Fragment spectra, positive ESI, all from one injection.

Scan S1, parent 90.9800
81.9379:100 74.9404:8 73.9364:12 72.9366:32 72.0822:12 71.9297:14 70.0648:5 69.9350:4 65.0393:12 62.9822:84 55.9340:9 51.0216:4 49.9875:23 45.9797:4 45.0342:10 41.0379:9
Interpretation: Likely inorganic or metal-containing ion. Confidence 0.80.

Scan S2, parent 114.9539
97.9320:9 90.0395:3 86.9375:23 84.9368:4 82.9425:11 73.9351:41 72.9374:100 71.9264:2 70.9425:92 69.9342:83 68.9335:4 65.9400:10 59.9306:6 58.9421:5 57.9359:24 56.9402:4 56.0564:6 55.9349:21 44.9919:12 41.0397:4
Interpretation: Likely inorganic or metal-containing ion. Confidence 0.80.

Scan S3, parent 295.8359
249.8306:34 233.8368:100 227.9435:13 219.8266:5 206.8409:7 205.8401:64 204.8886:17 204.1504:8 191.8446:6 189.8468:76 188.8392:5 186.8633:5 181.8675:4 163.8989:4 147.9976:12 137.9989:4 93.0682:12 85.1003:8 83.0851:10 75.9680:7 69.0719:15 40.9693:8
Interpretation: Likely inorganic or metal-containing ion. Confidence 0.65.

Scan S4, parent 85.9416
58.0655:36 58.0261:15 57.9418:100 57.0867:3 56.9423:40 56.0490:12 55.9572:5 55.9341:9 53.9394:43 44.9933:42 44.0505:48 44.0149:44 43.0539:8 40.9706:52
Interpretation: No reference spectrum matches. Formula: undetermined.

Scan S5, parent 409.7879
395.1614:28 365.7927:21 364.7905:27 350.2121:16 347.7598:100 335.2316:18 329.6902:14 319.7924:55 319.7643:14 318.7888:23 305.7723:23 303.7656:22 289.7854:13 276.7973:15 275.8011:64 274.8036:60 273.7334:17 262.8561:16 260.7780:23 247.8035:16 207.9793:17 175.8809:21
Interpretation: Likely inorganic or metal-containing ion. Confidence 0.65.

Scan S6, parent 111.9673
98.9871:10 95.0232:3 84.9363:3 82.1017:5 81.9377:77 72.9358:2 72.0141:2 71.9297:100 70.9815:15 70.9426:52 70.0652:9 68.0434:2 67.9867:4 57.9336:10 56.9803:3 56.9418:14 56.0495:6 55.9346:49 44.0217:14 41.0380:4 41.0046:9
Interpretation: Likely inorganic or metal-containing ion. Confidence 0.80.

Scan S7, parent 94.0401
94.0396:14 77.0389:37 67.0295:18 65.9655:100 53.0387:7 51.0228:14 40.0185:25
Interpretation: Ion C4H4N3+, likely [M+H]+ of C4H3N3; structure open. Some main peaks are unassigned, so the spectrum may be mixed.

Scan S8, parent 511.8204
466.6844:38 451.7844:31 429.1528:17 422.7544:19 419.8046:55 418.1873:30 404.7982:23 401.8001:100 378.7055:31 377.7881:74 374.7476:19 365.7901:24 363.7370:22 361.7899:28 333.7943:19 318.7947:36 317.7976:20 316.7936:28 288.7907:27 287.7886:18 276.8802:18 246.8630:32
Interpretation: Likely inorganic or metal-containing ion. Confidence 0.65.

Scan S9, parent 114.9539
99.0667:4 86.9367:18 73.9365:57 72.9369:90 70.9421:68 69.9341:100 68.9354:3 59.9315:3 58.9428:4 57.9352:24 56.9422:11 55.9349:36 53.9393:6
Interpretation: Likely inorganic or metal-containing ion. Confidence 0.80.

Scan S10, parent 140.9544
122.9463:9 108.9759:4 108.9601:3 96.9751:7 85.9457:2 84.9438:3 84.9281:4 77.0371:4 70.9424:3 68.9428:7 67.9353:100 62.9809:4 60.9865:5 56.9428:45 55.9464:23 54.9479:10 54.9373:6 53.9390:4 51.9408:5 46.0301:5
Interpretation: Likely inorganic or metal-containing ion. Confidence 0.80.

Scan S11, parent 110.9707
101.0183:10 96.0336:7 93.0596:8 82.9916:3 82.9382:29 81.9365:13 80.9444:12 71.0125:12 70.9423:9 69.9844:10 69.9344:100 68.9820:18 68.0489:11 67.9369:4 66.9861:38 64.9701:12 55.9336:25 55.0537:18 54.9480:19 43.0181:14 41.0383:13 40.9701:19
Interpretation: Likely inorganic or metal-containing ion. Confidence 0.80.

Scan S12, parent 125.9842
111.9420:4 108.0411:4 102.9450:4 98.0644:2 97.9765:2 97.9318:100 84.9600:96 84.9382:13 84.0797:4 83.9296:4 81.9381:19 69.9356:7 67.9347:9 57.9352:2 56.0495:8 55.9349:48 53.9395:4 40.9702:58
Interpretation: Likely inorganic or metal-containing ion. Confidence 0.80.

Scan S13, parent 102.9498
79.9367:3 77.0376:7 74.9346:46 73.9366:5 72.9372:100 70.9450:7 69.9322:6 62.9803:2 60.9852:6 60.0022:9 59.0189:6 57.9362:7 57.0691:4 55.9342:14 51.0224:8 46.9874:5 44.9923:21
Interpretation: Likely inorganic or metal-containing ion. Confidence 0.80.

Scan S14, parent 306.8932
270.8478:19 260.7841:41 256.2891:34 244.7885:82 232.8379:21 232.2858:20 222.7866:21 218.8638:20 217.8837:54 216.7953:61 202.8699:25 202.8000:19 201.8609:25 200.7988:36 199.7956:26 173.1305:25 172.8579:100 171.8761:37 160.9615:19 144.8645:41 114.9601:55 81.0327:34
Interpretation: Likely inorganic or metal-containing ion. Confidence 0.65.

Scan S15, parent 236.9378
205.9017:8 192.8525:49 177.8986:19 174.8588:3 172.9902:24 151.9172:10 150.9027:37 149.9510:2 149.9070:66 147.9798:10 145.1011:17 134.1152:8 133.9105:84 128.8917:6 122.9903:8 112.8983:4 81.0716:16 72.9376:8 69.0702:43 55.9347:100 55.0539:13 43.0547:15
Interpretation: Likely inorganic or metal-containing ion. Confidence 0.65.

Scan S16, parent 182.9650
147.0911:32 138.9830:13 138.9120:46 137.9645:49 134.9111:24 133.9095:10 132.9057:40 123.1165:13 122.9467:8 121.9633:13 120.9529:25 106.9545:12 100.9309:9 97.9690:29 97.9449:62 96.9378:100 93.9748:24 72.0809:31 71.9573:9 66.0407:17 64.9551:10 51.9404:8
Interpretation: Likely inorganic or metal-containing ion. Confidence 0.65.

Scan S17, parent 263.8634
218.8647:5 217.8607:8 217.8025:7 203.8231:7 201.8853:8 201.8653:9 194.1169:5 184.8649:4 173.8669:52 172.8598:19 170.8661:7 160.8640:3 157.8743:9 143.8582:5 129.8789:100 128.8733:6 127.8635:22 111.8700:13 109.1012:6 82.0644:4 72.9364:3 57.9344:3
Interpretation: Likely inorganic or metal-containing ion. Confidence 0.80.

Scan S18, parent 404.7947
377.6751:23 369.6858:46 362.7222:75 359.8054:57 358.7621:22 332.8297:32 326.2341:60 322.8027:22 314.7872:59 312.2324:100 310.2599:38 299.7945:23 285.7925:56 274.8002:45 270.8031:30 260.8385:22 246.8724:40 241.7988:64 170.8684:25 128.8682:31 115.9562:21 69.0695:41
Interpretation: Likely inorganic or metal-containing ion. Confidence 0.65.

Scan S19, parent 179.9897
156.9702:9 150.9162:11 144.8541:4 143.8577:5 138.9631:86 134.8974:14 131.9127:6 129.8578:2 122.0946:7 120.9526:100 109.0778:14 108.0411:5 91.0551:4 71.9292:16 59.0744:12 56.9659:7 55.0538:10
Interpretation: Likely inorganic or metal-containing ion. Confidence 0.65.

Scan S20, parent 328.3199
328.3213:20[C20H42NO2+ precursor] 284.2625:10 283.2599:67 265.8008:9 265.2413:5 256.7932:4 254.8643:8 238.8342:6 208.8382:5 182.9459:5 178.8925:6 151.1481:4[C11H19+] 145.0993:6 98.9840:14 95.0871:7 90.0914:33[C4H12NO+] 73.0821:4 72.0812:100[C4H10N+] 69.0672:5 57.0712:10 55.9342:9 54.9370:6
Interpretation: Ion formula probably C20H42NO2+. The call may need more than this one scan. Confidence 0.68.
Ranked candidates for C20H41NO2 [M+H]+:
  1-(dimethylamino)ethyl hexadecanoate, CCCCCCCCCCCCCCCC(=O)OC(C)N(C)C (12%)
  2-(dimethylamino)ethyl hexadecanoate, CCCCCCCCCCCCCCCC(=O)OCCN(C)C (9%)
  other (79%)

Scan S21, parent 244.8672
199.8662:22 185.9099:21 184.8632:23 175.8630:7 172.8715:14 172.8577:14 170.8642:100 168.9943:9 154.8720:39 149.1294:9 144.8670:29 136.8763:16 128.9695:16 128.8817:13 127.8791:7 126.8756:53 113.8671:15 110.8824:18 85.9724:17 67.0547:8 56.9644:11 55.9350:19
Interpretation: Likely inorganic or metal-containing ion. Confidence 0.65.

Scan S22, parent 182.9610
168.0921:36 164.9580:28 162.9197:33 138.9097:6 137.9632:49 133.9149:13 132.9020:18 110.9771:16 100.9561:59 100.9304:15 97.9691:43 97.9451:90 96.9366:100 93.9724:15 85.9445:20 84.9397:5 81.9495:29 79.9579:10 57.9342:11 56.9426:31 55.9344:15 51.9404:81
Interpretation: Likely inorganic or metal-containing ion. Confidence 0.65.

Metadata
Sample origin: Homo sapiens
Acquired on: 6545 Q-TOF LC/MS
Data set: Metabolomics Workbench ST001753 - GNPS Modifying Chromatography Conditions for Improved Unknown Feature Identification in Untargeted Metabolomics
